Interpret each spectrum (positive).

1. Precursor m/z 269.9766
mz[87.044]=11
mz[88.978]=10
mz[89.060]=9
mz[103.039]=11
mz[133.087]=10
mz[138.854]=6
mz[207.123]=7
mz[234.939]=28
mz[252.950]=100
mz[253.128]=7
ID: Precursor loses NH3 to 252.950, H2O + NH3 to 234.939. Tentative formulas, best first: C10H9BrNO3+ 0.37. RT 0.7 min.

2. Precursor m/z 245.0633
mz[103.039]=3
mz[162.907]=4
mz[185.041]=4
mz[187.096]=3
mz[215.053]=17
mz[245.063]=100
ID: Precursor loses CH2O to 215.053, C2H4O2 to 185.041. Best ion formula, uncertain: C8H14NaO7+. Confidence 0.60. RT 10.1 min.

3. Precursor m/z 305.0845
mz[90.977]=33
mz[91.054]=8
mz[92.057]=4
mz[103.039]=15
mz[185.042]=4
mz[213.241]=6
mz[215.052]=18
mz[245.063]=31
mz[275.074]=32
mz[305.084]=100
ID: Precursor loses CH2O to 275.074, C2H4O2 to 245.063. Best ion formula, uncertain: C10H18NaO9+. Confidence 0.62. RT 10.1 min.

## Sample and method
Mass spectrometer: Q Exactive
Run type: blank
Method: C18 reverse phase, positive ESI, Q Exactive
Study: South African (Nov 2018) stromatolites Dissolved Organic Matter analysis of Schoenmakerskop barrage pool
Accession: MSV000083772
